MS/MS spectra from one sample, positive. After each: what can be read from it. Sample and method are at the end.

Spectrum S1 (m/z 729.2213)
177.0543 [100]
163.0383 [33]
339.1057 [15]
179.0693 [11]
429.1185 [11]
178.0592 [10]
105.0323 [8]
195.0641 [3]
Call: Tentative composition C32H41O19+. Eluted at 578 s.
Assigned peaks: 105.0323 C7H5O+ | 163.0383 C9H7O3+ | 177.0543 C10H9O3+ | 179.0693 C10H11O3+ | 339.1057 C16H19O8+

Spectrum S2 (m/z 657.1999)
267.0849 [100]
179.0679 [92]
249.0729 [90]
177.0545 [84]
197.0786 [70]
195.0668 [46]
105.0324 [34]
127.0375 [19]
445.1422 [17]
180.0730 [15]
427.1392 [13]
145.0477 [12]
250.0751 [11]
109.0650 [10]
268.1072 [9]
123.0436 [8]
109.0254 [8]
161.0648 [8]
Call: C29H37O17+; most likely C29H36O17 as [M+H]+. No structure assigned. Class: Prenol lipids. Eluted at 631 s.
Assigned peaks: 105.0324 C7H5O+ | 109.0650 C7H9O+ | 123.0436 C7H7O2+ | 127.0375 C6H7O3+ | 145.0477 C6H9O4+ | 177.0545 C10H9O3+ | 179.0679 C10H11O3+ | 195.0668 C10H11O4+ | 197.0786 C10H13O4+ | 249.0729 C13H13O5+ | 267.0849 C13H15O6+

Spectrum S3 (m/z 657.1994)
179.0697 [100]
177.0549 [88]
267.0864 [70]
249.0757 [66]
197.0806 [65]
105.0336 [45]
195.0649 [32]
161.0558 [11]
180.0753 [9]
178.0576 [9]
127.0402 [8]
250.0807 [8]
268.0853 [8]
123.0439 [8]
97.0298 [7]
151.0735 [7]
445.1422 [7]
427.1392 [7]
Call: C29H37O17+; most likely C29H36O17 as [M+H]+. No structure assigned. Class: Prenol lipids. Eluted at 632 s.
Assigned peaks: 97.0298 C5H5O2+ | 105.0336 C7H5O+ | 123.0439 C7H7O2+ | 127.0402 C6H7O3+ | 151.0735 C9H11O2+ | 177.0549 C10H9O3+ | 179.0697 C10H11O3+ | 195.0649 C10H11O4+ | 197.0806 C10H13O4+ | 249.0757 C13H13O5+ | 267.0864 C13H15O6+

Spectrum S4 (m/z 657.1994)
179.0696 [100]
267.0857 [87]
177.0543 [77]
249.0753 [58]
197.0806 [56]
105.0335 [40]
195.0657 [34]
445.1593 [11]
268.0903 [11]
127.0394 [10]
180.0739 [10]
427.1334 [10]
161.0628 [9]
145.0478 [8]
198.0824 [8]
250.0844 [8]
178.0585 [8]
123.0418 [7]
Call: C29H37O17+; most likely C29H36O17 as [M+H]+. No structure assigned. Class: Prenol lipids. Eluted at 633 s.
Assigned peaks: 105.0335 C7H5O+ | 127.0394 C6H7O3+ | 145.0478 C6H9O4+ | 177.0543 C10H9O3+ | 179.0696 C10H11O3+ | 195.0657 C10H11O4+ | 197.0806 C10H13O4+ | 249.0753 C13H13O5+ | 267.0857 C13H15O6+

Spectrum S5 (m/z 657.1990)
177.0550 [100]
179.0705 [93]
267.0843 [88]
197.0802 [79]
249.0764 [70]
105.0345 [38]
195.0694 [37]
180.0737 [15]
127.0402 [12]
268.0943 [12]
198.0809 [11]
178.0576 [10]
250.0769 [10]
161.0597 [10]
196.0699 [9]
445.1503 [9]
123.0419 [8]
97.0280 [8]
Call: C29H37O17+; most likely C29H36O17 as [M+H]+. No structure assigned. Class: Prenol lipids. Eluted at 635 s.
Assigned peaks: 97.0280 C5H5O2+ | 105.0345 C7H5O+ | 127.0402 C6H7O3+ | 161.0597 C10H9O2+ | 177.0550 C10H9O3+ | 179.0705 C10H11O3+ | 197.0802 C10H13O4+ | 249.0764 C13H13O5+ | 267.0843 C13H15O6+

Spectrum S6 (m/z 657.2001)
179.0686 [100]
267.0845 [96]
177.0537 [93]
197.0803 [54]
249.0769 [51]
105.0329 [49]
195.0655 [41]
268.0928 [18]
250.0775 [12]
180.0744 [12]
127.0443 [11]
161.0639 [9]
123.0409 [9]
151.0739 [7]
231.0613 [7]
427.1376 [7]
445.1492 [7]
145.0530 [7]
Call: C29H37O17+; most likely C29H36O17 as [M+H]+. No structure assigned. Class: Prenol lipids. Eluted at 636 s.
Assigned peaks: 105.0329 C7H5O+ | 151.0739 C9H11O2+ | 177.0537 C10H9O3+ | 179.0686 C10H11O3+ | 195.0655 C10H11O4+ | 197.0803 C10H13O4+ | 249.0769 C13H13O5+ | 267.0845 C13H15O6+ | 427.1376 C23H23O8+ | 445.1492 C23H25O9+

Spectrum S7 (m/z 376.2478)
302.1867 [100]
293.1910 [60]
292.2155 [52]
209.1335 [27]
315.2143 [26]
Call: Tentative composition C22H34NO4+. This scan alone may not settle the call. Eluted at 767 s.
Assigned peaks: 293.1910 C21H25O+ (CH9NO3 lost)

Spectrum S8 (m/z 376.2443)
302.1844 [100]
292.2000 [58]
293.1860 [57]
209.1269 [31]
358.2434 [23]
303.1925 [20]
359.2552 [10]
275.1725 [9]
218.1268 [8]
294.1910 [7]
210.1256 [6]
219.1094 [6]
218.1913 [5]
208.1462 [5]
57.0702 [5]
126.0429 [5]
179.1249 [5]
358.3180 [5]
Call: Tentative composition C22H34NO4+. This scan alone may not settle the call. Eluted at 768 s.
Assigned peaks: 57.0702 C4H9+ | 218.1913 C15H24N+ (C7H10O4 lost) | 303.1925 C19H27O3+ (C3H7NO lost)

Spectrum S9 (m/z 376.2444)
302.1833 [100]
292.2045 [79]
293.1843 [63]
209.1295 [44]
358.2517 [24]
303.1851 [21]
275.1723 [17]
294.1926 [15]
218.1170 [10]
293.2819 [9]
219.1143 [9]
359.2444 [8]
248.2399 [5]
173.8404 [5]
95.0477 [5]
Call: Tentative composition C22H34NO4+. This scan alone may not settle the call. Eluted at 769 s.

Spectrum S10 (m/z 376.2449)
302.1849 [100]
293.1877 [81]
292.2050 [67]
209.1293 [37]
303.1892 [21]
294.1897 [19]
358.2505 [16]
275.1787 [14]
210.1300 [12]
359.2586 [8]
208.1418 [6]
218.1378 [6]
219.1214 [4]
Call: Tentative composition C22H34NO4+. This scan alone may not settle the call. Eluted at 773 s.
Assigned peaks: 218.1378 C10H20NO4+ (C12H14 lost) | 275.1787 C21H23+ (CH11NO4 lost) | 292.2050 C21H26N+ (CH8O4 lost) | 293.1877 C21H25O+ (CH9NO3 lost)

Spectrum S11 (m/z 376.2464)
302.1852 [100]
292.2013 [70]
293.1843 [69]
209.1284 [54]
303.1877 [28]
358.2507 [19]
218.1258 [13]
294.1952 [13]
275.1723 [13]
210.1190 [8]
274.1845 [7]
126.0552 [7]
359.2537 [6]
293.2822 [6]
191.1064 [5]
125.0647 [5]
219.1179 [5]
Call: Tentative composition C22H34NO4+. This scan alone may not settle the call. Eluted at 773 s.

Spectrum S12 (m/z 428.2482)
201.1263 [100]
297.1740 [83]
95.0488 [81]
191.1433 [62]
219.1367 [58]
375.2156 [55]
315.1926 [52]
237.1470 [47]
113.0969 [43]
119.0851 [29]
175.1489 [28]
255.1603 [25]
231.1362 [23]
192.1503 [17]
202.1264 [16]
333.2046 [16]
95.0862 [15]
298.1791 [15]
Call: Tentative composition C18H38NO10+. This spectrum alone may not be enough to confirm it. Eluted at 794 s.
Assigned peaks: 95.0488 C6H7O+ | 95.0862 C7H11+ | 113.0969 C7H13O+ | 119.0851 C9H11+ | 175.1489 C13H19+ | 191.1433 C13H19O+ | 201.1263 C14H17O+ | 219.1367 C14H19O2+ | 231.1362 C15H19O2+ (C3H19NO8 lost)

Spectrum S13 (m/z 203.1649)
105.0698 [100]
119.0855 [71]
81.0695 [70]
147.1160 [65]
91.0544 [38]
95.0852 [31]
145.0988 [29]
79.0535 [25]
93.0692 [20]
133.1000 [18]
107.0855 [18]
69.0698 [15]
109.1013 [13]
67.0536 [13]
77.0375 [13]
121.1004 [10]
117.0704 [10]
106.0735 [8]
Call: Ion formula C11H23O3+; adduct and structure open. This scan alone may not settle the call. Eluted at 949 s.
Assigned peaks: 67.0536 C5H7+ (C6H16O3 lost) | 69.0698 C5H9+ (C6H14O3 lost) | 77.0375 C6H5+ (C5H18O3 lost) | 79.0535 C6H7+ (C5H16O3 lost) | 81.0695 C6H9+ (C5H14O3 lost) | 91.0544 C7H7+ (C4H16O3 lost) | 93.0692 C7H9+ (C4H14O3 lost) | 95.0852 C7H11+ (C4H12O3 lost) | 105.0698 C8H9+ (C3H14O3 lost) | 107.0855 C8H11+ (C3H12O3 lost) | 109.1013 C8H13+ (C3H10O3 lost) | 119.0855 C9H11+ (C2H12O3 lost) | 121.1004 C9H13+ (C2H10O3 lost) | 133.1000 C10H13+ (CH10O3 lost)

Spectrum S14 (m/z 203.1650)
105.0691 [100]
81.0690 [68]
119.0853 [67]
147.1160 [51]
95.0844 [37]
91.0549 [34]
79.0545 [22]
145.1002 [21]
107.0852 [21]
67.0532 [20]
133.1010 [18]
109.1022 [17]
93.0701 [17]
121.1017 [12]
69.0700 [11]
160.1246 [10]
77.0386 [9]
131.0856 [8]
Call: Ion formula C11H23O3+; adduct and structure open. This scan alone may not settle the call. Eluted at 950 s.
Assigned peaks: 67.0532 C5H7+ (C6H16O3 lost) | 69.0700 C5H9+ (C6H14O3 lost) | 77.0386 C6H5+ (C5H18O3 lost) | 79.0545 C6H7+ (C5H16O3 lost) | 81.0690 C6H9+ (C5H14O3 lost) | 91.0549 C7H7+ (C4H16O3 lost) | 93.0701 C7H9+ (C4H14O3 lost) | 95.0844 C7H11+ (C4H12O3 lost) | 105.0691 C8H9+ (C3H14O3 lost) | 107.0852 C8H11+ (C3H12O3 lost) | 109.1022 C8H13+ (C3H10O3 lost) | 119.0853 C9H11+ (C2H12O3 lost) | 121.1017 C9H13+ (C2H10O3 lost) | 133.1010 C10H13+ (CH10O3 lost)

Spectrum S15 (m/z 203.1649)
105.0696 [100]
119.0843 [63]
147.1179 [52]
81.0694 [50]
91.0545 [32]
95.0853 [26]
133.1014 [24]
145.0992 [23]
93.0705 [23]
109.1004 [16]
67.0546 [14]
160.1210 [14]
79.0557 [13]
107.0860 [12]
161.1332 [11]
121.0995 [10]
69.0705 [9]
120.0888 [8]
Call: Ion formula C11H23O3+; adduct and structure open. This scan alone may not settle the call. Eluted at 954 s.
Assigned peaks: 67.0546 C5H7+ (C6H16O3 lost) | 69.0705 C5H9+ (C6H14O3 lost) | 79.0557 C6H7+ (C5H16O3 lost) | 81.0694 C6H9+ (C5H14O3 lost) | 91.0545 C7H7+ (C4H16O3 lost) | 93.0705 C7H9+ (C4H14O3 lost) | 95.0853 C7H11+ (C4H12O3 lost) | 105.0696 C8H9+ (C3H14O3 lost) | 107.0860 C8H11+ (C3H12O3 lost) | 109.1004 C8H13+ (C3H10O3 lost) | 119.0843 C9H11+ (C2H12O3 lost) | 121.0995 C9H13+ (C2H10O3 lost) | 133.1014 C10H13+ (CH10O3 lost)

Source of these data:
Species: Eremophila pantonii
Mass spectrometer: micrOTOF-Q II
Material: leaf extract
Setting: eremean
Phylogenetic clade: h3
Study: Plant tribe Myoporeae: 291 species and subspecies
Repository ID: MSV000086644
